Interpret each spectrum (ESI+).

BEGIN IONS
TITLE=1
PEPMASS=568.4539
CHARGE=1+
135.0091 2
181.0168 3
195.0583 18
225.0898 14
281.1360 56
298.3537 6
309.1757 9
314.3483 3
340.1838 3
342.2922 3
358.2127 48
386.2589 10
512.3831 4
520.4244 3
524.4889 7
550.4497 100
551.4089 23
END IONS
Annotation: Ion formula probably C33H62NO6+. Eluted at 21.9 min.

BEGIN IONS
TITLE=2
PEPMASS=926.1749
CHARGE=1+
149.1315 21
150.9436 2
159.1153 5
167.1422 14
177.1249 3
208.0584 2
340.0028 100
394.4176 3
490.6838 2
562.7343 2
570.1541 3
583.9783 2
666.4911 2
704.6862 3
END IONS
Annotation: Fragments with one fitting formula: 167.1422 C11H19O+, 149.1315 C11H17+. Formula: undetermined. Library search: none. Eluted at 21.1 min.

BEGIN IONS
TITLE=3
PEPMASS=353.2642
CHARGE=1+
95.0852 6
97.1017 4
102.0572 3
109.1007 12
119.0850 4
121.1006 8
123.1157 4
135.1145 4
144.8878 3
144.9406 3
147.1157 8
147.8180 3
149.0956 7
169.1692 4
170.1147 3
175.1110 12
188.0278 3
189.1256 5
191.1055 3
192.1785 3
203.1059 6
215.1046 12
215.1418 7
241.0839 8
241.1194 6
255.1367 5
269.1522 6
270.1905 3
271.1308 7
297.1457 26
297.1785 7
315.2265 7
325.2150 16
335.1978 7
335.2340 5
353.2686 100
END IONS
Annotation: Fragments with one fitting formula: 149.0956 C10H13O+, 147.1157 C11H15+, 123.1157 C9H15+, 121.1006 C9H13+, 119.0850 C9H11+, 109.1007 C8H13+, 95.0852 C7H11+. Formula: undetermined. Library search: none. Eluted at 22.2 min.

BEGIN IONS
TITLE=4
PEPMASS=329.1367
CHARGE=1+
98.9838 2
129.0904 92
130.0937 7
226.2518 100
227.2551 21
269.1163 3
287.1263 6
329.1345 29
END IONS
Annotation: Ion formula probably C19H21O5+. This scan alone may not settle the call. Eluted at 22.6 min.

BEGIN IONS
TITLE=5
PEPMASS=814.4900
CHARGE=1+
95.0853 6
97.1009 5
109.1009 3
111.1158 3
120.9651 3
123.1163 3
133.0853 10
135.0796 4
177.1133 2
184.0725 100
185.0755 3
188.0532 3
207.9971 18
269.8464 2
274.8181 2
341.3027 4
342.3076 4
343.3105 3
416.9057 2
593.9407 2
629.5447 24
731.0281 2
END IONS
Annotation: Fragments with one fitting formula: 133.0853 C6H13O3+, 95.0853 C7H11+. Formula: undetermined. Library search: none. Eluted at 22.5 min.

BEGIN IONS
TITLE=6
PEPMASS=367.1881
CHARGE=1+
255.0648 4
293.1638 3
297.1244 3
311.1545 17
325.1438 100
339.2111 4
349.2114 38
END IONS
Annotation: Ion formula probably C23H27O4+. This scan alone may not settle the call. Eluted at 22.6 min.

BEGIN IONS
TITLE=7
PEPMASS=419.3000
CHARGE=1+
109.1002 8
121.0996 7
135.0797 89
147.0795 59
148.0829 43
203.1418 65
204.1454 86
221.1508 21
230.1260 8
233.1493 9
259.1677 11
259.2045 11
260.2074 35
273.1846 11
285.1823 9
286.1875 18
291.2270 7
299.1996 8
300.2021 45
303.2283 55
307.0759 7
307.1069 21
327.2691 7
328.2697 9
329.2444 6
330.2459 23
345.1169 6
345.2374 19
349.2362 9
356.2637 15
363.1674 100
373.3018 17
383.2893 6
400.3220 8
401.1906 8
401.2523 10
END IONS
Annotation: Fragments with one fitting formula: 135.0797 C9H11O+, 109.1002 C8H13+. Formula: undetermined. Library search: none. Eluted at 20.8 min.

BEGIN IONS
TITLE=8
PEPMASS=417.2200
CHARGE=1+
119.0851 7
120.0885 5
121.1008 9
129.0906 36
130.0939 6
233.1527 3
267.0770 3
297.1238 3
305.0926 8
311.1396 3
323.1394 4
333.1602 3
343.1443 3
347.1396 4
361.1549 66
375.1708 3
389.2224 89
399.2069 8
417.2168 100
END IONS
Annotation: Fragments with one fitting formula: 129.0906 C7H13O2+, 121.1008 C9H13+, 119.0851 C9H11+. Formula: undetermined. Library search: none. Eluted at 22.1 min.

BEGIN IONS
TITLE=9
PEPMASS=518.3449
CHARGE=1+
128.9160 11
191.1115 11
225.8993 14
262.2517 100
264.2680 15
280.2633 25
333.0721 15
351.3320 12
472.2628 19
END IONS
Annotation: Ranked ion formulas (unconfirmed): C30H48NO6+, score 0.45. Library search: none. Eluted at 22.1 min.

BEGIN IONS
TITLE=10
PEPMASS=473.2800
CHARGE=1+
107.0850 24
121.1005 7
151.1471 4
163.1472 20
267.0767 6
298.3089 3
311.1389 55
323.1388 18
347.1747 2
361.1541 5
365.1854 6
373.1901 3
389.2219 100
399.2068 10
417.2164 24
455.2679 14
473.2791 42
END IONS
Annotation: Ranked ion formulas (unconfirmed): C28H42O4P+, score 0.86. The first would be C28H41O4P as [M+H]+. Under C28H42O4P+: fragment formulas: 455.2679 C28H40O3P+, 417.2164 C24H34O4P+, 399.2068 C24H32O3P+, 389.2219 C23H34O3P+, 365.1854 C20H30O4P+, 361.1541 C20H26O4P+, 323.1388 C17H24O4P+, 311.1389 C16H24O4P+, 267.0767 C13H16O4P+, 163.1472 C12H19+, 151.1471 C11H19+, 121.1005 C9H13+, 107.0850 C8H11+. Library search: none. Eluted at 21.1 min.

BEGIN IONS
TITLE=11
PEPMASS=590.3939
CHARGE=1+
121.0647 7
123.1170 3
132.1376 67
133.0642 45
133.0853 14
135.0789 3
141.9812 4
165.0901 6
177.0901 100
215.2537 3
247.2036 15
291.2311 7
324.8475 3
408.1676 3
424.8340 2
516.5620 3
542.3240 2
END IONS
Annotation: Fragments with one fitting formula: 133.0853 C6H13O3+, 132.1376 C7H18NO+, 121.0647 C8H9O+. Ranked ion formulas (unconfirmed): C34H57NO5P+, score 0.36. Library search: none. Eluted at 22.7 min.

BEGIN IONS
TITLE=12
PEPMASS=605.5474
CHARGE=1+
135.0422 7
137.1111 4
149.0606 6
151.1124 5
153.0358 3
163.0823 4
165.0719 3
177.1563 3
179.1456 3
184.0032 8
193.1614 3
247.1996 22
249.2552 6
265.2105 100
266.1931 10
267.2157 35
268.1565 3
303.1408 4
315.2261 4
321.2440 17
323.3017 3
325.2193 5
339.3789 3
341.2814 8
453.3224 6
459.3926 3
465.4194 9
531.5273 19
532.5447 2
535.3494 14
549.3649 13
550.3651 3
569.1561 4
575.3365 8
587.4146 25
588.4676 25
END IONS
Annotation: The ion is C39H73O4+. This scan alone may not settle the call. Eluted at 22.4 min.

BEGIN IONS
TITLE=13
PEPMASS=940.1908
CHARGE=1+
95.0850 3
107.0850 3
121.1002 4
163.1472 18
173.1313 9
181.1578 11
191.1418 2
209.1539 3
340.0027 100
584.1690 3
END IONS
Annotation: Fragments with one fitting formula: 173.1313 C13H17+, 163.1472 C12H19+. Formula: undetermined. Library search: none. Eluted at 22.1 min.

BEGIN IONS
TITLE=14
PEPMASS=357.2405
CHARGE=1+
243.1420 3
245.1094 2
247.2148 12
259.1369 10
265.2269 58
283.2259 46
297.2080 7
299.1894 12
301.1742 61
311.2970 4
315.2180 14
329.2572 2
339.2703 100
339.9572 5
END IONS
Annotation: The ion is C23H33O3+. This scan alone may not settle the call. Some main peaks are unassigned, so the spectrum may be mixed. Eluted at 22.8 min.

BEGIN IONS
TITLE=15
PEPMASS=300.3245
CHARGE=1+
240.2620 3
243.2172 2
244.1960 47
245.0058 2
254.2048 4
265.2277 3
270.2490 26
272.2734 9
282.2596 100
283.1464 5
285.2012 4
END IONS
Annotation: The ion is C19H42NO+. This scan alone may not settle the call. Some main peaks are unassigned, so the spectrum may be mixed. Eluted at 22.2 min.

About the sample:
Source: Homo sapiens
Acquired on: LTQ Orbitrap Velos
Study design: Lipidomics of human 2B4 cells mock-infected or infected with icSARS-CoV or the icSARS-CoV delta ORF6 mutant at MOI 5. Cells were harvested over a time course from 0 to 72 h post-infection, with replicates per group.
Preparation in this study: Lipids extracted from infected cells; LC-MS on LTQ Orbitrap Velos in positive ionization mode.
Strain: 2B4
Treatment: icSARS-CoV infection
Method: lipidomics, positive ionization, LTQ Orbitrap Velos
Material: cells
Time: 36 h post-infection
Dose: MOI 5
Data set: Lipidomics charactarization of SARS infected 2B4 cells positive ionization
Keywords: proteomics
